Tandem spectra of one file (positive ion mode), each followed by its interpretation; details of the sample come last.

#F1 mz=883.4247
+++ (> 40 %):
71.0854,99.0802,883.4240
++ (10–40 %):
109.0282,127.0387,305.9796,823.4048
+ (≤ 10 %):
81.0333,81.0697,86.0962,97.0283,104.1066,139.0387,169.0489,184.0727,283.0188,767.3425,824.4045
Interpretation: Tentative composition C42H68NaO18+. Estimated probability 0.51. Retention 518 s.
Fragment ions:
- 883.4240 precursor
- 823.4048 C40H64NaO16+ loss of C2H4O2
- 767.3425 C36H56NaO16+
- 184.0727 C9H12O4+•
- 169.0489 C8H9O4+
- 139.0387 C7H7O3+
- 127.0387 C6H7O3+
- 109.0282 C6H5O2+
- 99.0802 C6H11O+
- 97.0283 C5H5O2+
- 81.0697 C6H9+
- 81.0333 C5H5O+
- 71.0854 C5H11+

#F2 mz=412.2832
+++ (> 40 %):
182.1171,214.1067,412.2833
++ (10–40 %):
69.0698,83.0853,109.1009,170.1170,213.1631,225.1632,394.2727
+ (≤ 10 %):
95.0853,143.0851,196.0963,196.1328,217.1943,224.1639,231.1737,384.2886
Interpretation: Composition C26H38NO3+; not identified further. Estimated probability 0.99. Retention 523 s.
Fragment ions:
- 412.2833 precursor
- 394.2727 C26H36NO2+ loss of H2O
- 384.2886 C25H38NO2+ loss of CO
- 231.1737 C16H23O+
- 225.1632 C17H21+
- 224.1639 C13H22NO2+
- 217.1943 C16H25+
- 213.1631 C16H21+
- 196.1328 C11H18NO2+
- 196.0963 C10H14NO3+
- 182.1171 C10H16NO2+
- 170.1170 C9H16NO2+
- 143.0851 C11H11+
- 109.1009 C8H13+
- 95.0853 C7H11+
- 83.0853 C6H11+
- 69.0698 C5H9+

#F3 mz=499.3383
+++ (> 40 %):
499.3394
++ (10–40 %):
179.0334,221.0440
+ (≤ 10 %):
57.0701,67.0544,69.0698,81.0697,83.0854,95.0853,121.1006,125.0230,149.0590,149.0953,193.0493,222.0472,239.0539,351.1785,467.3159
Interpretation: Tentative composition C29H48NaO5+. A better scan would help confirm this. Estimated probability 0.72. Retention 519 s.
Fragment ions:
- 499.3394 precursor
- 193.0493 C10H9O4+
- 179.0334 C9H7O4+
- 149.0953 C10H13O+
- 149.0590 C9H9O2+
- 125.0230 C6H5O3+
- 121.1006 C9H13+
- 95.0853 C7H11+
- 83.0854 C6H11+
- 81.0697 C6H9+
- 69.0698 C5H9+
- 67.0544 C5H7+
- 57.0701 C4H9+

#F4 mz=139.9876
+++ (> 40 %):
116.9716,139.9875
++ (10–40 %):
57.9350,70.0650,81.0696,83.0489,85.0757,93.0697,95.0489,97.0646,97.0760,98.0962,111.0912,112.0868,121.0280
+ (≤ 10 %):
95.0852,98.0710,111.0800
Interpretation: No formula scored well. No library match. Retention 522 s.

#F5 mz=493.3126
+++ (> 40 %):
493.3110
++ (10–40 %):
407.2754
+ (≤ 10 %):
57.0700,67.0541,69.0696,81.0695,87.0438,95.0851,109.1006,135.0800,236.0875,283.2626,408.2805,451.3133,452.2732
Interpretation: Fragments with one fitting formula: 135.0800 C9H11O+, 109.1006 C8H13+, 87.0438 C4H7O2+, 69.0696 C5H9+. No formula scored well. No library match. Retention 514 s.

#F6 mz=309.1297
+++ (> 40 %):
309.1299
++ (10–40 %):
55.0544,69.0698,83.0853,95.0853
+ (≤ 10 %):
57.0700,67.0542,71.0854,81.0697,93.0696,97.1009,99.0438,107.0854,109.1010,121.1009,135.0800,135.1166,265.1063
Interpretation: Ion C14H22NaO6+, likely [M+Na]+ of C14H22O6; structure open. Estimated probability 0.73. Retention 514 s.
Fragment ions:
- 309.1299 precursor
- 135.1166 C10H15+
- 135.0800 C9H11O+
- 121.1009 C9H13+
- 109.1010 C8H13+
- 107.0854 C8H11+
- 99.0438 C5H7O2+
- 97.1009 C7H13+
- 95.0853 C7H11+
- 93.0696 C7H9+
- 83.0853 C6H11+
- 81.0697 C6H9+
- 71.0854 C5H11+
- 69.0698 C5H9+
- 67.0542 C5H7+
- 57.0700 C4H9+
- 55.0544 C4H7+

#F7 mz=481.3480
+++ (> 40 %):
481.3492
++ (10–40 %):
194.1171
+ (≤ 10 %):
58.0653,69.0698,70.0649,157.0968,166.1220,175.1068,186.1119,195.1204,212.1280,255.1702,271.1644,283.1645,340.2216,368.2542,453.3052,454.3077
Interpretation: Composition C26H50NaO6+; not identified further. Another ion of the same compound would help confirm this. Retention 515 s.

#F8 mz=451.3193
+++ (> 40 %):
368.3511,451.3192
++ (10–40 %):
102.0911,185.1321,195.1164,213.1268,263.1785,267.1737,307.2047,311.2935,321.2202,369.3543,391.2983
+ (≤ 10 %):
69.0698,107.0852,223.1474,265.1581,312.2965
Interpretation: Tentative composition C30H43O3+. Retention 522 s.

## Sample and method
Source: Alternaria
MS platform: Q Exactive
Method: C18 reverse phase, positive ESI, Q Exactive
Time: 3 weeks
Extract: ethyl acetate
Material: fungal culture extract
Data set: Chemical and Genetic Fungal Diversity
